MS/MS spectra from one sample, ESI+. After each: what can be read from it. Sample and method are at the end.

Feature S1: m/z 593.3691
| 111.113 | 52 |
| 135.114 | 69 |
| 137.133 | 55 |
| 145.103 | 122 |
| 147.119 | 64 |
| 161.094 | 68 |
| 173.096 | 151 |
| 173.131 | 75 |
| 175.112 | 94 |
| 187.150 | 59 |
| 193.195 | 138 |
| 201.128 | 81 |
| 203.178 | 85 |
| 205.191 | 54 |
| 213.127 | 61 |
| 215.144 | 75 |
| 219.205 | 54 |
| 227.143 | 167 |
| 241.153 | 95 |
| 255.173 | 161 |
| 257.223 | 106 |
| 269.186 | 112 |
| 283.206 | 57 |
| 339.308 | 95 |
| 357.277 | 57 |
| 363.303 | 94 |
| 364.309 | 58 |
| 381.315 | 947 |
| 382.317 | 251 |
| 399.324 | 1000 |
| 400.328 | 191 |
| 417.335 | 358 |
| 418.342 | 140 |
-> Ion C33H53O9+, likely [M+H]+ of C33H52O9; structure open. (p = 0.73). Elutes at 5.9 min.
Peaks:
- 418.342 C27H46O3+•
- 417.335 C27H45O3+ (loss of C6H8O6)
- 399.324 C27H43O2+ (loss of C6H10O7)
- 381.315 C27H41O+
- 363.303 C27H39+
- 357.277 C24H37O2+
- 283.206 C20H27O+
- 257.223 C19H29+
- 255.173 C18H23O+
- 227.143 C16H19O+
- 213.127 C15H17O+
- 203.178 C15H23+
- 201.128 C14H17O+
- 193.195 C14H25+
- 175.112 C12H15O+
- 173.131 C13H17+
- 173.096 C12H13O+
- 161.094 C11H13O+
- 137.133 C10H17+

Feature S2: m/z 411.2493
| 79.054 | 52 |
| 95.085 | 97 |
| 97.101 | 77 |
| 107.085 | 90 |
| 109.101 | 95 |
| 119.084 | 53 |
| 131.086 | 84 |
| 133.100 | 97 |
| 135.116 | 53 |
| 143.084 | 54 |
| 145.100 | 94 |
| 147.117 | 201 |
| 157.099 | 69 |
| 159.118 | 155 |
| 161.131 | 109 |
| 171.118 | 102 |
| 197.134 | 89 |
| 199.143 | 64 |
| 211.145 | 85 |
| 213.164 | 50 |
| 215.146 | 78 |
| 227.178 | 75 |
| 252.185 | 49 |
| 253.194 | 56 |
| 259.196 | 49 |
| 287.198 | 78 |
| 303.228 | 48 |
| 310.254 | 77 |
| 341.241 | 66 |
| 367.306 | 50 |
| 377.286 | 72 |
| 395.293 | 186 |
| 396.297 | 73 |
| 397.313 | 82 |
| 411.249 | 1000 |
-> Ion C24H36NaO4+, likely [M+Na]+ of C24H36O4; structure open. A better scan would help confirm this. (p = 0.80). Elutes at 5.7 min.
Peaks:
- 411.249 C24H36NaO4+ precursor
- 341.241 C21H34NaO2+ (loss of C3H2O2)
- 253.194 C19H25+ (loss of C5H11NaO4)
- 227.178 C17H23+ (loss of C7H13NaO4)
- 161.131 C12H17+
- 157.099 C12H13+
- 147.117 C11H15+
- 145.100 C11H13+
- 143.084 C11H11+
- 135.116 C10H15+
- 133.100 C10H13+
- 131.086 C10H11+
- 119.084 C9H11+
- 109.101 C8H13+
- 107.085 C8H11+
- 97.101 C7H13+
- 95.085 C7H11+
- 79.054 C6H7+
Chance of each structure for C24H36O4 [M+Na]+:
- 3,12-Diketocholanic acid, CC(CCC(=O)O)C1CCC2C3CCC4CC(=O)CCC4(C)C3CC(=O)C12C (32%)
- 7alpha-hydroxy-3-oxochol-4-en-24-oate, CC(CCC(=O)O)C1CCC2C3C(O)CC4=CC(=O)CCC4(C)C3CCC12C (13%)
- 3,6-Diketocholanic acid, CC(CCC(=O)O)C1CCC2C3CC(=O)C4CC(=O)CCC4(C)C3CCC12C (7%)
- CC(CCC(=O)O)C1CC(=O)C2=C3CCC4CC(O)CCC4(C)C3CCC21C (4%)
- none of these (44%)

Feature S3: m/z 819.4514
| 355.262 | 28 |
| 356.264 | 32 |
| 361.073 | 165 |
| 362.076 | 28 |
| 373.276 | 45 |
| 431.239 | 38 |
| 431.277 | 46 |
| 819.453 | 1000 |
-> [M+Na]+ of C42H68O14; a weak lead is Soyasaponin III, CC1(C)CC(O)C2(C)CCC3(C)C(=CCC4C5(C)CCC(OC6OC(C(=O)O)C(O)C(O)C6OC6OC(CO)C(O)C(O)C6O)C(C)(CO)C5CCC43C)C2C1 or something close to it. (p = 0.54). Elutes at 5.4 min.
Peaks:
- 819.453 C42H68NaO14+ precursor
- 355.262 C24H35O2+
Chance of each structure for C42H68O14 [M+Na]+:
- Soyasaponin III, CC1(C)CC(O)C2(C)CCC3(C)C(=CCC4C5(C)CCC(OC6OC(C(=O)O)C(O)C(O)C6OC6OC(CO)C(O)C(O)C6O)C(C)(CO)C5CCC43C)C2C1 (54%)
- CC1(C)CC2C3=CCC4C5(C)CCC(OC6OC(C(=O)O)C(O)C(O)C6OC6OC(CO)C(O)C(O)C6O)C(C)(CO)C5CCC4(C)C3(C)CCC2(C)CC1O (4%)
- CC1(C)CCC2(C(=O)O)CCC3(C)C(CCC4C5(C)CCCC(C)(OC6OC(C(=O)O)C(O)C(O)C6OC6OC(CO)C(O)C(O)C6O)C5CCC43C)C2(C)C1 (4%)
- none of these (38%)

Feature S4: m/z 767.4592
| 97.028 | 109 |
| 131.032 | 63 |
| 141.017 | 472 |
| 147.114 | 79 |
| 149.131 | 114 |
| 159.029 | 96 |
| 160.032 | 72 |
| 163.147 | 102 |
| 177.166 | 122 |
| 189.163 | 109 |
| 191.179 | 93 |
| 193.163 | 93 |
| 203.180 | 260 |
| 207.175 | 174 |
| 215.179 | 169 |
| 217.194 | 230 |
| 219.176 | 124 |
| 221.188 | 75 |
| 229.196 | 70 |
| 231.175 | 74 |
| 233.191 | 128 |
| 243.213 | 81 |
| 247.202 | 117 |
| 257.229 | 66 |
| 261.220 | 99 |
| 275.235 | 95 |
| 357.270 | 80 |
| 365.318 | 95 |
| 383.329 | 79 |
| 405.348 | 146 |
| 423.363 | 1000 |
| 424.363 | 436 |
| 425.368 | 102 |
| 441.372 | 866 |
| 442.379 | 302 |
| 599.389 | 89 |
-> Likely Soyasaponin IV, CC1(C)CC(O)C2(C)CCC3(C)C(=CCC4C5(C)CCC(OC6OC(C(=O)O)C(O)C(O)C6OC6OCC(O)C(O)C6O)C(C)(CO)C5CCC43C)C2C1 or a close isomer (C41H66O13, [M+H]+). (p = 0.83). Elutes at 5.5 min.
Peaks:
- 599.389 C36H55O7+ (loss of C5H12O6)
- 441.372 C30H49O2+
- 423.363 C30H47O+
- 405.348 C30H45+
- 383.329 C27H43O+
- 365.318 C27H41+
- 275.235 C19H31O+
- 261.220 C18H29O+
- 231.175 C16H23O+
- 221.188 C15H25O+
- 217.194 C16H25+
- 215.179 C16H23+
- 203.180 C15H23+
- 191.179 C14H23+
- 189.163 C14H21+
- 163.147 C12H19+
- 149.131 C11H17+
- 141.017 C6H5O4+
- 97.028 C5H5O2+
Chance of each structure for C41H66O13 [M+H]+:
- Soyasaponin IV, CC1(C)CC(O)C2(C)CCC3(C)C(=CCC4C5(C)CCC(OC6OC(C(=O)O)C(O)C(O)C6OC6OCC(O)C(O)C6O)C(C)(CO)C5CCC43C)C2C1 (30%)
- CC1(C)CC(O)C2(C)CCC3(C)C(=CCC4C5(C)CCC(OC6OC(C(=O)O)C(O)C(O)C6OC6OC(CO)C(O)C6O)C(C)(CO)C5CCC43C)C2C1 (5%)
- none of these (65%)

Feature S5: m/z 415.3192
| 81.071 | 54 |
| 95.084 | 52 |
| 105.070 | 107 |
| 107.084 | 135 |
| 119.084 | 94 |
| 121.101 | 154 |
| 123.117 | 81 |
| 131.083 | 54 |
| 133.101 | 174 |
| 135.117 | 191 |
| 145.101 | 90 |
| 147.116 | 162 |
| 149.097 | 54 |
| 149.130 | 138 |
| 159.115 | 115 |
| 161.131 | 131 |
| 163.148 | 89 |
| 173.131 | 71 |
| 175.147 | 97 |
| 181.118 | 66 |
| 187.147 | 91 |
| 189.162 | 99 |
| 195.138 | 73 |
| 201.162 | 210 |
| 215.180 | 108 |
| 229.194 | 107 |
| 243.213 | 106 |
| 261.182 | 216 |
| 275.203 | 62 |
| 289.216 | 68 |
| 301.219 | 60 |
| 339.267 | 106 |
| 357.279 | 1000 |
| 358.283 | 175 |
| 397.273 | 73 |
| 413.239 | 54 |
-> [M+H-2H2O]+ of C27H46O5; a weak lead is CC(CCC(=O)OCCCO)C1CCC2C3CCC4CC(O)CCC4(C)C3CC(O)C12C or something close to it. Class: Steroids and steroid derivatives. (p = 0.61). Elutes at 5.5 min.
Peaks:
- 357.279 C24H37O2+ (loss of C3H6O)
- 339.267 C24H35O+ (loss of C3H8O2)
- 289.216 C19H29O2+ (loss of C8H14O)
- 261.182 C17H25O2+ (loss of C10H18O)
- 229.194 C17H25+ (loss of C10H18O3)
- 215.180 C16H23+
- 201.162 C15H21+
- 195.138 C12H19O2+
- 189.162 C14H21+
- 187.147 C14H19+
- 175.147 C13H19+
- 173.131 C13H17+
- 163.148 C12H19+
- 161.131 C12H17+
- 159.115 C12H15+
- 147.116 C11H15+
- 145.101 C11H13+
- 135.117 C10H15+
- 133.101 C10H13+
- 123.117 C9H15+
- 121.101 C9H13+
- 119.084 C9H11+
- 107.084 C8H11+
- 105.070 C8H9+
- 95.084 C7H11+
- 81.071 C6H9+
Chance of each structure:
- CC(CCC(=O)OCCCO)C1CCC2C3CCC4CC(O)CCC4(C)C3CC(O)C12C as [M+H-2H2O]+ (31%)
- CC(CCC(=O)OCCCO)C1CCC2C3C(O)CC4CC(O)CCC4(C)C3CCC12C as [M+H-2H2O]+ (14%)
- C=CCOC(=O)CCC(C)C1CCC2C3CCC4CC(O)CCC4(C)C3CC(O)C12C as [M+H-H2O]+ (7%)
- COCCOC(=O)CCC(C)C1CCC2C3CCC4CC(O)CCC4(C)C3CC(O)C12C as [M+H-2H2O]+ (3%)
- none of these (45%)

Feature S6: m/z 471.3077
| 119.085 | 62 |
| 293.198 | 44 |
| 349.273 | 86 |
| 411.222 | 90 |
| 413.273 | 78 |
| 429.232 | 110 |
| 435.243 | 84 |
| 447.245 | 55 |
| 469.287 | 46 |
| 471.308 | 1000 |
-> Composition C27H44NaO5+; not identified further. This ion alone may not settle the call. Elutes at 5.8 min.

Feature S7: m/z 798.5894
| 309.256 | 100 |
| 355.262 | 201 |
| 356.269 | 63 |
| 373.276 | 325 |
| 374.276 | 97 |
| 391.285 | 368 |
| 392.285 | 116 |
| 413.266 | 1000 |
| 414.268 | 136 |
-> Best ion formula, uncertain: C48H80NO8+. This ion alone may not settle the call. (p = 0.88). Elutes at 5.7 min.
Peaks:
- 413.266 C26H37O4+
- 373.276 C27H35N+•
- 355.262 C24H35O2+
- 309.256 C23H33+

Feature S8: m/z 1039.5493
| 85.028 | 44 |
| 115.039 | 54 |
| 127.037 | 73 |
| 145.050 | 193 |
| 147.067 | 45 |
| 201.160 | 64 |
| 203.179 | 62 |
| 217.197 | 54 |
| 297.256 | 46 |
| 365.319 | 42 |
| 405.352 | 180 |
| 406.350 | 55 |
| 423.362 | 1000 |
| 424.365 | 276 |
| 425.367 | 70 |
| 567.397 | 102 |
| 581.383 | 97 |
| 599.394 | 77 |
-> Likely 3-Rha(1-2)Ara(1-2)GluA-22-DDMP Soyasaponenol B (NMR), CC1=C(O)C(=O)CC(OC2CC(C)(C)CC3C4=CCC5C6(C)CCC(OC7OC(C(=O)O)C(O)C(O)C7OC7OCC(O)C(O)C7OC7OC(C)C(O)C(O)C7O)C(C)(CO)C6CCC5(C)C4(C)CCC23C)O1 or a close isomer (C53H82O20, [M+H]+). (p = 0.78). Elutes at 5.7 min.
Peaks:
- 423.362 C30H47O+
- 405.352 C30H45+
- 365.319 C27H41+
- 297.256 C22H33+
- 203.179 C15H23+
- 145.050 C6H9O4+
- 115.039 C5H7O3+
- 85.028 C4H5O2+
Chance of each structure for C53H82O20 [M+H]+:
- 3-Rha(1-2)Ara(1-2)GluA-22-DDMP Soyasaponenol B (NMR), CC1=C(O)C(=O)CC(OC2CC(C)(C)CC3C4=CCC5C6(C)CCC(OC7OC(C(=O)O)C(O)C(O)C7OC7OCC(O)C(O)C7OC7OC(C)C(O)C(O)C7O)C(C)(CO)C6CCC5(C)C4(C)CCC23C)O1 (78%)
- none of these (22%)

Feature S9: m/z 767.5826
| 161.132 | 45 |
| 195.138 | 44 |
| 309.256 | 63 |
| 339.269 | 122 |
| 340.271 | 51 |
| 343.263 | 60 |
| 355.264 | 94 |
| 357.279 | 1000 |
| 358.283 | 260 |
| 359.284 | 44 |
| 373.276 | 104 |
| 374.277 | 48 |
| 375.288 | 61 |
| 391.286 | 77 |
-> [M+H]+ of C48H78O7; a weak lead is CC(CCC(=O)OC1CCC2(C)C(CCC3C2CC(O)C2(C)C(C(C)CCC(=O)O)CCC32)C1)C1CCC2C3CCC4CC(O)CCC4(C)C3CC(O)C12C or something close to it. Class: Steroids and steroid derivatives. (p = 0.52). Elutes at 5.6 min.
Peaks:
- 375.288 C24H39O3+
- 357.279 C24H37O2+
- 355.264 C24H35O2+
- 343.263 C23H35O2+
- 339.269 C24H35O+
- 309.256 C23H33+
- 195.138 C12H19O2+
- 161.132 C12H17+
Chance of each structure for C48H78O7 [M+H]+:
- CC(CCC(=O)OC1CCC2(C)C(C1)CC(O)C1C2CCC2(C)C(C(C)CCC(=O)O)CCC12)C1CCC2C3C(O)CC4CC(O)CCC4(C)C3CCC12C (12%)
- CC(CCC(=O)OC1CCC2(C)C(CCC3C2CC(O)C2(C)C(C(C)CCC(=O)O)CCC32)C1)C1CCC2C3CCC4CC(O)CCC4(C)C3CC(O)C12C (8%)
- CC(CCC(=O)O)C1CCC2C3C(O)CC4CC(OC(=O)CCC(C)C5CCC6C7CCC8CC(O)CCC8(C)C7CC(O)C56C)CCC4(C)C3CCC12C (3%)
- CC(CCC(=O)OC1CCC2(C)C(C1)CC(O)C1C2CCC2(C)C(C(C)CCC(=O)O)CCC12)C1CCC2C3CC(O)C4CC(O)CCC4(C)C3CCC12C (3%)
- CC(CCC(=O)OC1CC2CC(O)CCC2(C)C2CCC3(C)C(C(C)CCC(=O)O)CCC3C12)C1CCC2C3C(O)CC4CC(O)CCC4(C)C3CCC12C (3%)
- none of these (71%)

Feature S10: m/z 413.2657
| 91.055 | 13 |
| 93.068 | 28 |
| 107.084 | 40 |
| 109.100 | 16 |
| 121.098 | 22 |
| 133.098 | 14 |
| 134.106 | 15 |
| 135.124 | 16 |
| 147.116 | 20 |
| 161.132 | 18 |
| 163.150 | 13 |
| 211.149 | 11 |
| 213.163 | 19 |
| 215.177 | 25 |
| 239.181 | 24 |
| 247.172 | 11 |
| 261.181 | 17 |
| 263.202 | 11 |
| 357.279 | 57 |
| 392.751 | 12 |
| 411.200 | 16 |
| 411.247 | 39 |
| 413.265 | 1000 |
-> Ion C24H38NaO4+, likely [M+Na]+ of C24H38O4; structure open. (p = 0.71). Elutes at 5.5 min.
Peaks:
- 413.265 C24H38NaO4+ precursor
- 261.181 C15H26NaO2+ (loss of C9H12O2)
- 213.163 C16H21+
- 211.149 C16H19+
- 161.132 C12H17+
- 147.116 C11H15+
- 109.100 C8H13+
- 107.084 C8H11+
- 91.055 C7H7+
Chance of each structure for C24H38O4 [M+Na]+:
- Apocholic acid, CC(CCC(=O)O)C1CCC2=C3CCC4CC(O)CCC4(C)C3CC(O)C21C (22%)
- none of these (78%)

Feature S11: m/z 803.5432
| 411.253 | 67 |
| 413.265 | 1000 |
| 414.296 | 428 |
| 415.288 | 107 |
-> Best ion formula, uncertain: C48H76NaO8+. A better scan would help confirm this. (p = 0.90). Elutes at 5.5 min.
Peaks:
- 411.253 C26H35O4+

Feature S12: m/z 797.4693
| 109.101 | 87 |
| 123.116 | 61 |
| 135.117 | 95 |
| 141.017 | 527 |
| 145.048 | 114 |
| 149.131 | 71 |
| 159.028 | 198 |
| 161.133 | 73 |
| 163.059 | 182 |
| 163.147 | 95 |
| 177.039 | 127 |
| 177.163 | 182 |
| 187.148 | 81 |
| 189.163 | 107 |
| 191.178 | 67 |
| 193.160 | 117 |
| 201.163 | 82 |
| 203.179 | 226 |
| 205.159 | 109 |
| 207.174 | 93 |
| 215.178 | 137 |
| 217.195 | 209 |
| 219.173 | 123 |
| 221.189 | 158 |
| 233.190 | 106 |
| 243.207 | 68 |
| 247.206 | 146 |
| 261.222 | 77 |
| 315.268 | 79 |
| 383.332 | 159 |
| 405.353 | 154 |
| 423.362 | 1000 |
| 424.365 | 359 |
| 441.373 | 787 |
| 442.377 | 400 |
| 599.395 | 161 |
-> [M+H]+ of C42H68O14; a weak lead is Soyasaponin III, CC1(C)CC(O)C2(C)CCC3(C)C(=CCC4C5(C)CCC(OC6OC(C(=O)O)C(O)C(O)C6OC6OC(CO)C(O)C(O)C6O)C(C)(CO)C5CCC43C)C2C1 or something close to it. (p = 0.69). Elutes at 5.4 min.
Peaks:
- 442.377 C30H50O2+•
- 441.373 C30H49O2+
- 423.362 C30H47O+
- 405.353 C23H49O5+
- 383.332 C27H43O+
- 315.268 C22H35O+
- 247.206 C17H27O+
- 233.190 C16H25O+
- 221.189 C15H25O+
- 219.173 C15H23O+
- 217.195 C16H25+
- 215.178 C16H23+
- 207.174 C14H23O+
- 205.159 C14H21O+
- 203.179 C15H23+
- 201.163 C15H21+
- 191.178 C14H23+
- 189.163 C14H21+
- 187.148 C14H19+
- 177.163 C13H21+
- 177.039 C6H9O6+
- 163.147 C12H19+
- 163.059 C6H11O5+
- 159.028 C6H7O5+
- 149.131 C11H17+
- 145.048 C6H9O4+
- 141.017 C6H5O4+
- 135.117 C10H15+
- 123.116 C9H15+
- 109.101 C8H13+
Chance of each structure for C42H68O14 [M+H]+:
- Soyasaponin III, CC1(C)CC(O)C2(C)CCC3(C)C(=CCC4C5(C)CCC(OC6OC(C(=O)O)C(O)C(O)C6OC6OC(CO)C(O)C(O)C6O)C(C)(CO)C5CCC43C)C2C1 (69%)
- CC1(C)CC2C3=CCC4C5(C)CCC(OC6OC(C(=O)O)C(O)C(O)C6OC6OC(CO)C(O)C(O)C6O)C(C)(CO)C5CCC4(C)C3(C)CCC2(C)CC1O (7%)
- none of these (24%)

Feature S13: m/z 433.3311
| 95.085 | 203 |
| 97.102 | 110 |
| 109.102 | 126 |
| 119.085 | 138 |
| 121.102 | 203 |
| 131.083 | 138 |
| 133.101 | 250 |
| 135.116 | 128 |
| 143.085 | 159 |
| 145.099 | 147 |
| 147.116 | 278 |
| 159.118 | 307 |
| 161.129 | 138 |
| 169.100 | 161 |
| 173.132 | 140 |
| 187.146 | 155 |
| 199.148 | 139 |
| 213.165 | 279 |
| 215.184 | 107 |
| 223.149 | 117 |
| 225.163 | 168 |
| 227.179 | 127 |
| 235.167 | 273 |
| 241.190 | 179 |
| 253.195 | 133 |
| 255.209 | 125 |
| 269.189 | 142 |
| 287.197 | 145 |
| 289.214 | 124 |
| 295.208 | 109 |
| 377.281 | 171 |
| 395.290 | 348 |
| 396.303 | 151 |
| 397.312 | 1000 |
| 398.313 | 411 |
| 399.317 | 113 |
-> Composition C27H45O4+; not identified further. Elutes at 5.7 min.

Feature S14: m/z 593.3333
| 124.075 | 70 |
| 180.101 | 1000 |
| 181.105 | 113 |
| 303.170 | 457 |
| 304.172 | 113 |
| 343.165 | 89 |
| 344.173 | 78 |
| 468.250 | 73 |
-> [M+H]+ of C33H44N4O6; best candidate, uncertain: Urobilinogen, CCC1=C(C)C(Cc2[nH]c(Cc3[nH]c(CC4NC(=O)C(C)=C4CC)c(C)c3CCC(=O)O)c(CCC(=O)O)c2C)NC1=O. Class: Tetrapyrroles and derivatives. (p = 0.65). Elutes at 5.4 min.
Peaks:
- 344.173 C22H22N3O+
- 303.170 C17H23N2O3+
- 180.101 C10H14NO2+
- 124.075 C7H10NO+
Chance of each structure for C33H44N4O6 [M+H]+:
- Urobilinogen, CCC1=C(C)C(Cc2[nH]c(Cc3[nH]c(CC4NC(=O)C(C)=C4CC)c(C)c3CCC(=O)O)c(CCC(=O)O)c2C)NC1=O (65%)
- CCC1=C(C)C(Cc2[nH]c(Cc3[nH]c(CC4NC(=O)C(CC)=C4C)c(C)c3CCC(=O)O)c(CCC(=O)O)c2C)NC1=O (6%)
- none of these (29%)

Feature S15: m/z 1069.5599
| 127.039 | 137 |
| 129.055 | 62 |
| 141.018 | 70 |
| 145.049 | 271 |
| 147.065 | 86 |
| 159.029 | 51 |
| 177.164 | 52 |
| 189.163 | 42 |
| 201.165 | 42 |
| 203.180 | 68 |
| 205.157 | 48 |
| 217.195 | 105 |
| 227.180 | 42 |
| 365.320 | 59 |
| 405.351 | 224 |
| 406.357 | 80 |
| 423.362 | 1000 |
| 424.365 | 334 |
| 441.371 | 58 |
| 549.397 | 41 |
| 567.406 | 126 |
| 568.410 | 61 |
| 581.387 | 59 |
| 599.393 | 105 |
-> Likely Soyasaponin bg, CC1=C(O)C(=O)CC(OC2CC(C)(C)CC3C4=CCC5C6(C)CCC(OC7OC(C(=O)O)C(O)C(O)C7OC7OC(CO)C(O)C(O)C7OC7OC(C)C(O)C(O)C7O)C(C)(CO)C6CCC5(C)C4(C)CCC23C)O1 or a close isomer (C54H84O21, [M+H]+). (p = 0.72). Elutes at 5.6 min.
Peaks:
- 441.371 C30H49O2+
- 423.362 C30H47O+
- 405.351 C30H45+
- 365.320 C27H41+
- 227.180 C17H23+
- 217.195 C16H25+
- 205.157 C14H21O+
- 203.180 C15H23+
- 189.163 C14H21+
- 177.164 C13H21+
- 159.029 C6H7O5+
- 147.065 C6H11O4+
- 145.049 C6H9O4+
- 141.018 C6H5O4+
- 129.055 C6H9O3+
- 127.039 C6H7O3+
Chance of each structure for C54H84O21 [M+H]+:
- Soyasaponin bg, CC1=C(O)C(=O)CC(OC2CC(C)(C)CC3C4=CCC5C6(C)CCC(OC7OC(C(=O)O)C(O)C(O)C7OC7OC(CO)C(O)C(O)C7OC7OC(C)C(O)C(O)C7O)C(C)(CO)C6CCC5(C)C4(C)CCC23C)O1 (72%)
- none of these (28%)

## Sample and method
Organism: Acinonyx jubatus
MS platform: maXis
This injection: health: healthy; material: feces; treatment: Special Beef diet
Dataset: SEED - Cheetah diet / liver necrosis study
Tags: cheetah, liver, diet, food, fecal
